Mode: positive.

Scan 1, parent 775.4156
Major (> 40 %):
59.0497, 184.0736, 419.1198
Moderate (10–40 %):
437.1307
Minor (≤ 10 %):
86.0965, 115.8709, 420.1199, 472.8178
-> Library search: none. No confident formula. Fragments with one fitting formula: 86.0965 C5H12N+, 59.0497 C3H7O+. Elutes at 475 s.

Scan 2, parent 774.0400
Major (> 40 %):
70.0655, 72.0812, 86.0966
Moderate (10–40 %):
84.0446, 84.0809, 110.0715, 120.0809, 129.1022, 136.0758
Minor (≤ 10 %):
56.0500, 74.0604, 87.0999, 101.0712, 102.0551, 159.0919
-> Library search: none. No confident formula. Fragments with one fitting formula: 159.0919 C10H11N2+, 136.0758 C8H10NO+, 129.1022 C6H13N2O+, 120.0809 C8H10N+, 110.0715 C5H8N3+, 102.0551 C4H8NO2+, 101.0712 C4H9N2O+, 86.0966 C5H12N+, 84.0809 C5H10N+, 84.0446 C4H6NO+, 74.0604 C3H8NO+, 72.0812 C4H10N+, 70.0655 C4H8N+, 56.0500 C3H6N+. Possible markers: 136.0758 (tyrosine immonium), 120.0809 (phenylalanine immonium), 110.0715 (histidine immonium). Elutes at 259 s.

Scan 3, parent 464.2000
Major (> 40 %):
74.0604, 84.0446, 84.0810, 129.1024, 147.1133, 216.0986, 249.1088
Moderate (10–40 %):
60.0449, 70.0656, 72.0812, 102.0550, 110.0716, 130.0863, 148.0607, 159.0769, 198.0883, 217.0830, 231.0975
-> Ion C17H30N5O10+, likely [M+H]+ of C17H29N5O10; structure open. This scan alone may not settle the call. Elutes at 19 s.
Peaks:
60.0449 C2H6NO+
70.0656 C4H8N+
72.0812 C4H10N+
74.0604 C3H8NO+
84.0446 C4H6NO+
84.0810 C5H10N+
102.0550 C4H8NO2+
110.0716 C5H8N3+
129.1024 C6H13N2O+
130.0863 C6H12NO2+
147.1133 C6H15N2O2+
148.0607 C5H10NO4+
159.0769 C6H11N2O3+
198.0883 C8H12N3O3+
216.0986 C8H14N3O4+
217.0830 C8H13N2O5+
231.0975 C9H15N2O5+
249.1088 C9H17N2O6+
Possible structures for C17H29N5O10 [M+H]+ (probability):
CC(O)C(N)C(=O)NC(CC(N)=O)C(=O)NC(C(=O)NC(CCC(=O)O)C(=O)O)C(C)O (in silico), p=13%
something else, p=87%

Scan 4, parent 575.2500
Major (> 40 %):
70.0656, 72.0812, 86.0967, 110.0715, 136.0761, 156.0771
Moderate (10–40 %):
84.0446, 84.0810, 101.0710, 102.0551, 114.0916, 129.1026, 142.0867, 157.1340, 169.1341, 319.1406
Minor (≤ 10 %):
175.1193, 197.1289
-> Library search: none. No confident formula. Fragments with one fitting formula: 169.1341 C9H17N2O+, 157.1340 C8H17N2O+, 156.0771 C6H10N3O2+, 142.0867 C7H12NO2+, 136.0761 C8H10NO+, 129.1026 C6H13N2O+, 114.0916 C6H12NO+, 110.0715 C5H8N3+, 102.0551 C4H8NO2+, 101.0710 C4H9N2O+, 86.0967 C5H12N+, 84.0810 C5H10N+, 84.0446 C4H6NO+, 72.0812 C4H10N+, 70.0656 C4H8N+. Possible markers: 136.0761 (tyrosine immonium), 110.0715 (histidine immonium), 86.0967 (leucine or isoleucine immonium). Elutes at 127 s.

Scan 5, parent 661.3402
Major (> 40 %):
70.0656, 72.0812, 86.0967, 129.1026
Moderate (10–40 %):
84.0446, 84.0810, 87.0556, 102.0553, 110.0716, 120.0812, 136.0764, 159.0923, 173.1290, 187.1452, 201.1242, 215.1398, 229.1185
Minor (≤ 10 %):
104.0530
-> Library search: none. Tentative formulas, best first: C28H49N6O12+ (score 0.21, explains 94%). Fragments with one fitting formula: 173.1290 C8H17N2O2+, 159.0923 C10H11N2+, 136.0764 C8H10NO+, 129.1026 C6H13N2O+, 120.0812 C8H10N+, 110.0716 C5H8N3+, 102.0553 C4H8NO2+, 87.0556 C3H7N2O+, 86.0967 C5H12N+, 84.0810 C5H10N+, 84.0446 C4H6NO+, 72.0812 C4H10N+, 70.0656 C4H8N+. Possible markers: 159.0923 (tryptophan immonium), 136.0764 (tyrosine immonium), 120.0812 (phenylalanine immonium). Elutes at 174 s.

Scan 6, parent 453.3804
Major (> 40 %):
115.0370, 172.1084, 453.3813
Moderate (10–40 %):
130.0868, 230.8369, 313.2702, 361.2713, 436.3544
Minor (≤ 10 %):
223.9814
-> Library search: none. No confident formula. Mass differences fit NH3 to 436.3544. Fragments with one fitting formula: 172.1084 C7H14N3O2+, 130.0868 C6H12NO2+. Elutes at 392 s.

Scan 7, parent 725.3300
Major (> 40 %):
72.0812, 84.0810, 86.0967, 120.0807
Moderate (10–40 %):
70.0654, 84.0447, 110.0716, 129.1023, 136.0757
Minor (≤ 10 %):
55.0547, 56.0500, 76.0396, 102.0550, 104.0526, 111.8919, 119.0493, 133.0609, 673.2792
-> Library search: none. Tentative formulas, best first: C26H53N4O19+ (score 0.16, explains 94%). Fragments with one fitting formula: 136.0757 C8H10NO+, 129.1023 C6H13N2O+, 120.0807 C8H10N+, 110.0716 C5H8N3+, 102.0550 C4H8NO2+, 86.0967 C5H12N+, 84.0810 C5H10N+, 84.0447 C4H6NO+, 76.0396 C2H6NO2+, 72.0812 C4H10N+, 70.0654 C4H8N+, 56.0500 C3H6N+, 55.0547 C4H7+. Possible markers: 136.0757 (tyrosine immonium), 120.0807 (phenylalanine immonium), 110.0716 (histidine immonium). Elutes at 318 s.

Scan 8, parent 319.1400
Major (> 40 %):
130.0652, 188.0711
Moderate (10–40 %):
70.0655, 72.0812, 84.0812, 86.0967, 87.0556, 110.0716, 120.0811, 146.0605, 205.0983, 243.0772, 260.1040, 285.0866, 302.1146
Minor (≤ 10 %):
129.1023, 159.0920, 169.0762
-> [M+H]+ of C15H18N4O4; probably Asn-Trp, NC(=O)CC(N)C(=O)NC(Cc1c[nH]c2ccccc12)C(=O)O or a near isomer. Elutes at 94 s.
Peaks:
70.0655 C4H8N+
72.0812 C4H10N+
84.0812 C5H10N+
86.0967 C5H12N+
87.0556 C3H7N2O+
110.0716 C5H8N3+
120.0811 C8H10N+ loss of C7H9N3O4
129.1023 C6H13N2O+ loss of C9H6N2O3
130.0652 C9H8N+ loss of C6H11N3O4
146.0605 C9H8NO+ loss of C6H11N3O3
159.0920 C10H11N2+ loss of C5H8N2O4
169.0762 C11H9N2+ loss of C4H10N2O4
188.0711 C11H10NO2+ loss of C4H9N3O2
205.0983 C11H13N2O2+ loss of C4H6N2O2
243.0772 C13H11N2O3+ loss of C2H8N2O
260.1040 C13H14N3O3+ loss of C2H5NO
302.1146 C15H16N3O4+ loss of NH3
Possible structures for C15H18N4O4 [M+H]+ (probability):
Asn-Trp, NC(=O)CC(N)C(=O)NC(Cc1c[nH]c2ccccc12)C(=O)O, p=74%
something else, p=26%

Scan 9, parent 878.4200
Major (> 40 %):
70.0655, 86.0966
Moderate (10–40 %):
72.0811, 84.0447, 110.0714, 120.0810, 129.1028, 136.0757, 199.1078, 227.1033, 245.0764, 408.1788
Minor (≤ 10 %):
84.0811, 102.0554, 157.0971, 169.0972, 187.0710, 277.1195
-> Ion formula probably C46H56N9O9+. Elutes at 191 s.
Peaks:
70.0655 C4H8N+
72.0811 C4H10N+
84.0447 C4H6NO+
84.0811 C5H10N+
86.0966 C5H12N+
102.0554 C4H8NO2+
110.0714 C5H8N3+
120.0810 C8H10N+
129.1028 C6H13N2O+
136.0757 C8H10NO+
157.0971 C7H13N2O2+
169.0972 C8H13N2O2+
187.0710 C7H11N2O4+
199.1078 C9H15N2O3+
245.0764 C9H13N2O6+

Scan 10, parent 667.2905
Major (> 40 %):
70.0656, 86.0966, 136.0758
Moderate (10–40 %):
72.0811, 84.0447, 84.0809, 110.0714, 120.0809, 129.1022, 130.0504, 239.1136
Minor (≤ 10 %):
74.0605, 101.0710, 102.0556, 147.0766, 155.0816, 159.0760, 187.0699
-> Ion formula probably C29H43N6O12+. This ion alone may not settle the call. Elutes at 142 s.
Peaks:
70.0656 C4H8N+
72.0811 C4H10N+
74.0605 C3H8NO+
84.0447 C4H6NO+
84.0809 C5H10N+
86.0966 C5H12N+
101.0710 C4H9N2O+
102.0556 C4H8NO2+
110.0714 C5H8N3+
120.0809 C8H10N+
129.1022 C6H13N2O+
130.0504 C5H8NO3+
136.0758 C8H10NO+
147.0766 C5H11N2O3+
155.0816 C7H11N2O2+
159.0760 C6H11N2O3+

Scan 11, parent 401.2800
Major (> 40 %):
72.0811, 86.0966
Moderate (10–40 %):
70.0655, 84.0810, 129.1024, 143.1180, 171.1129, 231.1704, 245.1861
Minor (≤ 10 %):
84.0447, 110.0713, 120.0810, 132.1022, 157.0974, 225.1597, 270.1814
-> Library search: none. Tentative formulas, best first: C24H37N2O3+ (score 0.75, explains 91%). The first would be C24H36N2O3 as [M+H]+. Assuming C24H37N2O3+: assigned ions: 245.1861 C12H25N2O3+, 231.1704 C11H23N2O3+, 225.1597 C12H21N2O2+, 171.1129 C8H15N2O2+, 157.0974 C7H13N2O2+, 143.1180 C7H15N2O+, 132.1022 C6H14NO2+, 129.1024 C6H13N2O+, 120.0810 C8H10N+, 86.0966 C5H12N+, 84.0810 C5H10N+, 84.0447 C4H6NO+, 72.0811 C4H10N+, 70.0655 C4H8N+. Elutes at 183 s.

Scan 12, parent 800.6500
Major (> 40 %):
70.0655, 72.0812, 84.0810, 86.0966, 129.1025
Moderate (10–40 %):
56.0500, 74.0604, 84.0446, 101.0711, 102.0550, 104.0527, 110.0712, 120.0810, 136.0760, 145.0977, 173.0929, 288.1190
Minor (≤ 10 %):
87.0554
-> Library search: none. No confident formula. Fragments with one fitting formula: 145.0977 C6H13N2O2+, 136.0760 C8H10NO+, 129.1025 C6H13N2O+, 120.0810 C8H10N+, 110.0712 C5H8N3+, 102.0550 C4H8NO2+, 101.0711 C4H9N2O+, 87.0554 C3H7N2O+, 86.0966 C5H12N+, 84.0810 C5H10N+, 84.0446 C4H6NO+, 74.0604 C3H8NO+, 72.0812 C4H10N+, 70.0655 C4H8N+, 56.0500 C3H6N+. Possible markers: 136.0760 (tyrosine immonium), 120.0810 (phenylalanine immonium), 110.0712 (histidine immonium). Elutes at 246 s.

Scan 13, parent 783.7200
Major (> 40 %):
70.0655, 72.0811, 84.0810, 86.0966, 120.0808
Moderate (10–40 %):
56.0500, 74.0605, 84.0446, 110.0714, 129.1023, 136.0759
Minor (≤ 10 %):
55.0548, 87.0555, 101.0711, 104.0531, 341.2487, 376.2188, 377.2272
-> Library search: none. No confident formula. Fragments with one fitting formula: 136.0759 C8H10NO+, 129.1023 C6H13N2O+, 120.0808 C8H10N+, 110.0714 C5H8N3+, 101.0711 C4H9N2O+, 87.0555 C3H7N2O+, 86.0966 C5H12N+, 84.0810 C5H10N+, 84.0446 C4H6NO+, 74.0605 C3H8NO+, 72.0811 C4H10N+, 70.0655 C4H8N+, 56.0500 C3H6N+, 55.0548 C4H7+. Possible markers: 136.0759 (tyrosine immonium), 120.0808 (phenylalanine immonium), 110.0714 (histidine immonium). Elutes at 275 s.

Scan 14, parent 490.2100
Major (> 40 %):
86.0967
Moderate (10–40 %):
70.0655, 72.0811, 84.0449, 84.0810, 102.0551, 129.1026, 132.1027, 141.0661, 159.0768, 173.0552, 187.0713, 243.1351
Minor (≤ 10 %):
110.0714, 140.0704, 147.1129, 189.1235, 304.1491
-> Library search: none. No confident formula. Fragments with one fitting formula: 173.0552 C6H9N2O4+, 159.0768 C6H11N2O3+, 147.1129 C6H15N2O2+, 141.0661 C6H9N2O2+, 132.1027 C6H14NO2+, 129.1026 C6H13N2O+, 110.0714 C5H8N3+, 102.0551 C4H8NO2+, 86.0967 C5H12N+, 84.0810 C5H10N+, 84.0449 C4H6NO+, 72.0811 C4H10N+, 70.0655 C4H8N+. Possible markers: 86.0967 (leucine or isoleucine immonium), 84.0810 (lysine or pipecolate immonium), 70.0655 (proline immonium). Elutes at 85 s.

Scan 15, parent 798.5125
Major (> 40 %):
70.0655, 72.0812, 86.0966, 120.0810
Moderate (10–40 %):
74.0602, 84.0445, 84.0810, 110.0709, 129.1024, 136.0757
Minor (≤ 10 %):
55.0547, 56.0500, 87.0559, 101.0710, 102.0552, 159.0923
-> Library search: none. No confident formula. Fragments with one fitting formula: 136.0757 C8H10NO+, 129.1024 C6H13N2O+, 120.0810 C8H10N+, 110.0709 C5H8N3+, 101.0710 C4H9N2O+, 86.0966 C5H12N+, 84.0810 C5H10N+, 84.0445 C4H6NO+, 74.0602 C3H8NO+, 72.0812 C4H10N+, 70.0655 C4H8N+, 56.0500 C3H6N+, 55.0547 C4H7+. Possible markers: 136.0757 (tyrosine immonium), 120.0810 (phenylalanine immonium), 110.0709 (histidine immonium). Elutes at 312 s.

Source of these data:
Organism: Mus musculus
Mass spectrometer: Q Exactive
This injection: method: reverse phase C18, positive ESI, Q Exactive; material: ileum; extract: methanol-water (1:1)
Title: ABX 3D Mouse Plates 1-16
